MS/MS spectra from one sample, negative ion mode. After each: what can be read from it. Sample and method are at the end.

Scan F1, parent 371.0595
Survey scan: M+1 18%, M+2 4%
> 25 %: 93.0345 [C6H5O-],156.9966 [C6H5O3S-],371.0600 [C19H15O6S- precursor]
5–25 %: 277.0178 [C13H9O5S- loss of C6H6O],353.0495 [C19H13O5S- loss of H2O]
≤ 5 %: 79.9570
Assignment: [M-H]- of C19H16O6S; best candidate, uncertain: 2-[hydroxy-bis(4-hydroxyphenyl)methyl]benzenesulfonic acid, O=S(=O)(O)c1ccccc1C(O)(c1ccc(O)cc1)c1ccc(O)cc1. Confidence 0.59. Retention 288 s.
Structure candidates for C19H16O6S [M-H]-, most likely first: 2-[hydroxy-bis(4-hydroxyphenyl)methyl]benzenesulfonic acid, O=S(=O)(O)c1ccccc1C(O)(c1ccc(O)cc1)c1ccc(O)cc1: 59%; other: 41%

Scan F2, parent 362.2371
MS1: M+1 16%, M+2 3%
> 25 %: 362.2375 [C18H36NO4S- precursor]
≤ 5 %: 79.9571,106.9809 [C2H3O3S-],124.0074 [C2H6NO3S-]
Assignment: [M-H]- of C18H37NO4S; probably Tau-C16:0, CCCCCCCCCCCCCCCC(=O)NCCS(=O)(=O)O or a near isomer. Confidence 0.80. Retention 293 s.
Structure candidates for C18H37NO4S [M-H]-, most likely first: Tau-C16:0, CCCCCCCCCCCCCCCC(=O)NCCS(=O)(=O)O: 80%; other: 20%

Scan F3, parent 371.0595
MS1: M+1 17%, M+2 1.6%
> 25 %: 93.0346 [C6H5O-],156.9966 [C6H5O3S-],371.0600 [C19H15O6S- precursor]
5–25 %: 79.9571,277.0177 [C13H9O5S- loss of C6H6O]
Assignment: [M-H]- of C19H16O6S; best candidate, uncertain: 2-[hydroxy-bis(4-hydroxyphenyl)methyl]benzenesulfonic acid, O=S(=O)(O)c1ccccc1C(O)(c1ccc(O)cc1)c1ccc(O)cc1. Confidence 0.59. Retention 297 s.
Structure candidates for C19H16O6S [M-H]-, most likely first: 2-[hydroxy-bis(4-hydroxyphenyl)methyl]benzenesulfonic acid, O=S(=O)(O)c1ccccc1C(O)(c1ccc(O)cc1)c1ccc(O)cc1: 59%; other: 41%

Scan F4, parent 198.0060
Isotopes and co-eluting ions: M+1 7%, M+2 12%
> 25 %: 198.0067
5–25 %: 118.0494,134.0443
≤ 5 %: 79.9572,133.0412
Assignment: Ion formula C7H5N2O3S-; adduct and structure open. What was isolated is the M+1 isotope of that ion. Retention 301 s.

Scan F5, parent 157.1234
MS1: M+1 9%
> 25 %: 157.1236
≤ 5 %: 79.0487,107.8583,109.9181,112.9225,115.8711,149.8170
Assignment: Ion formula C9H17O2-; adduct and structure open. Retention 304 s.

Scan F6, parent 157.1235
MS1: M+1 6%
> 25 %: 157.1235 [C9H17O2- precursor]
≤ 5 %: 59.0133 [C2H3O2- loss of C7H14],95.0503 [C6H7O- loss of C3H10O],97.0659 [C6H9O- loss of C3H8O],111.0816 [C7H11O- loss of C2H6O],112.9226,113.0610 [C6H9O2- loss of C3H8],113.0971 [C7H13O- loss of C2H4O],139.0766
Assignment: Ion C9H17O2-, likely [M-H]- of C9H18O2; structure open. Class: Fatty Acyls. Confidence 1.00. Retention 330 s.
Structure candidates for C9H18O2 [M-H]-, most likely first: Heptyl acetate, CCCCCCCOC(C)=O: 6%; 3,4,5-trimethylhexanoic acid, CC(C)C(C)C(C)CC(=O)O: 5%; 4-methyl-3-propan-2-ylpentanoic acid, CC(C)C(CC(=O)O)C(C)C: 5%; Perlargonic acid, CCCCCCCCC(=O)O: 4%; other: 80%

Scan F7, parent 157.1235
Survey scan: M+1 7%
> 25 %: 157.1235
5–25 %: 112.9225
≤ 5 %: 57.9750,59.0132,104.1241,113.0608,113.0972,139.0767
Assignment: Ion formula C9H17O2-; adduct and structure open. A better scan would help confirm this. Retention 340 s.

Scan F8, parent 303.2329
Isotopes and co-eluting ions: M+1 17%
> 25 %: 303.2334 [C20H31O2- precursor]
5–25 %: 59.0133 [C2H3O2-],259.2427 [C19H31- loss of CO2]
≤ 5 %: 52.0769,70.0248,156.1846,195.8321,199.1882,202.0123
Assignment: Tentatively the lipid FA 20:4 (C20H32O2, [M-H]-). Confidence 0.59. Retention 347 s.

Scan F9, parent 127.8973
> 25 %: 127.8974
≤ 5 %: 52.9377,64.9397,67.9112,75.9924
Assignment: Reads as inorganic or metal-containing ion. Confidence 0.65. Retention 360 s.

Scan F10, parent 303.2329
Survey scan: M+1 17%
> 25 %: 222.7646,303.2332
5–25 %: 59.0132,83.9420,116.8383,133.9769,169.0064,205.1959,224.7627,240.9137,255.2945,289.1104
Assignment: Ion formula probably C20H31O2-. Retention 367 s.

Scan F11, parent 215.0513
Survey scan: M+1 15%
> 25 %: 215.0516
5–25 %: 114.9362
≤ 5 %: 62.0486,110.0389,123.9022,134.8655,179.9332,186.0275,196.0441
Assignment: Reads as inorganic or metal-containing ion. A better scan would help confirm this. Confidence 0.78. Retention 377 s.

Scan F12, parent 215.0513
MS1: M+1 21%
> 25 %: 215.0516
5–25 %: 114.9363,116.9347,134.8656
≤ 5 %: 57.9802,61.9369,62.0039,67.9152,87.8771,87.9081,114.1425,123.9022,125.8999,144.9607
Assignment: Reads as inorganic or metal-containing ion. Confidence 0.80. Retention 385 s.

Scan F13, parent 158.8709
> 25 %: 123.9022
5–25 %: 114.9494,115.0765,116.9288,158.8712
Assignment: Reads as inorganic or metal-containing ion. Confidence 0.80. Retention 385 s.

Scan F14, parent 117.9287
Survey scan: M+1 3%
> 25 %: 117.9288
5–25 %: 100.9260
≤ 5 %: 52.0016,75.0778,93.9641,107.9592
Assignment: Reads as inorganic or metal-containing ion. Confidence 0.65. Retention 400 s.

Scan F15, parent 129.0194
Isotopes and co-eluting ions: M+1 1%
> 25 %: 85.0293 [C4H5O2- loss of CO2]
5–25 %: 129.0194 [C5H5O4- precursor]
Assignment: Ion C5H5O4-, likely [M-H]- of C5H6O4; structure open. Confidence 0.82. Retention 406 s.
Structure candidates for C5H6O4 [M-H]-, most likely first: Itaconic acid, C=C(CC(=O)O)C(=O)O: 12%; 2-(4-oxooxetan-2-yl)acetic acid, O=C(O)CC1CC(=O)O1: 4%; other: 84%

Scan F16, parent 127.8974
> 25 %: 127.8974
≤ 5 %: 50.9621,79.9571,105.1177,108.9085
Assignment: Reads as inorganic or metal-containing ion. Confidence 0.65. Retention 419 s.

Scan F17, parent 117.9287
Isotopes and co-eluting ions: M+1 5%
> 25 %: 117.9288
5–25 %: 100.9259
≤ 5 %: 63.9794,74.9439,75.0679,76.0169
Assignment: Reads as inorganic or metal-containing ion. Confidence 0.65. Retention 424 s.

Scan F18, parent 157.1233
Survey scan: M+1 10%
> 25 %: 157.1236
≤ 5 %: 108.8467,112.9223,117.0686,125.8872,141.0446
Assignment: Ion formula probably C9H17O2-. Retention 425 s.

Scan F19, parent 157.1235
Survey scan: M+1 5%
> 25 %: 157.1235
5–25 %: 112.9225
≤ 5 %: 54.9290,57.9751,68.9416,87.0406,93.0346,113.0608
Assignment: Ion C9H17O2-, likely [M-H]- of C9H18O2; structure open. Retention 459 s.

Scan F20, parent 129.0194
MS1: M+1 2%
> 25 %: 85.0294 [C4H5O2- loss of CO2]
5–25 %: 129.0195 [C5H5O4- precursor]
Assignment: Ion C5H5O4-, likely [M-H]- of C5H6O4; structure open. Confidence 0.76. Retention 463 s.
Structure candidates for C5H6O4 [M-H]-, most likely first: Itaconic acid, C=C(CC(=O)O)C(=O)O: 11%; 2-(4-oxooxetan-2-yl)acetic acid, O=C(O)CC1CC(=O)O1: 4%; 3-acetyloxirane-2-carboxylic acid, CC(=O)C1OC1C(=O)O: 3%; other: 82%

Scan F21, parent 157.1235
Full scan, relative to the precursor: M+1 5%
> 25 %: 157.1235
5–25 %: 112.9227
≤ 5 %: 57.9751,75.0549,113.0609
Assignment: Ion C9H17O2-, likely [M-H]- of C9H18O2; structure open. Retention 476 s.

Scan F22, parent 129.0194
> 25 %: 84.9430,85.0293 [C4H5O2- loss of CO2]
5–25 %: 129.0195 [C5H5O4- precursor]
Assignment: Ion C5H5O4-, likely [M-H]- of C5H6O4; structure open. Confidence 0.84. The spectrum may be mixed. Retention 479 s.
Structure candidates for C5H6O4 [M-H]-, most likely first: Itaconic acid, C=C(CC(=O)O)C(=O)O: 12%; other: 88%

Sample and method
Species: Mus musculus
Mass spectrometer: Thermo Exactive Plus Orbitrap
Study design: Mouse bone marrow-derived macrophages were stimulated with LPS, cystine starvation, or both to study a lytic cell death driven by innate immune signaling and metabolic disruption. Polar metabolites were profiled by untargeted HILIC LC-MS in positive and negative modes.
Preparation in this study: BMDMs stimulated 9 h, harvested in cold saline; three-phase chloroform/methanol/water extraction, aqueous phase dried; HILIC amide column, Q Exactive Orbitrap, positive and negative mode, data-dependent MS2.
Method: HILIC, negative mode
Material: bone marrow-derived macrophages
Treatment: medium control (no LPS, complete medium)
Genotype: wild type
Time: 9 h
Title: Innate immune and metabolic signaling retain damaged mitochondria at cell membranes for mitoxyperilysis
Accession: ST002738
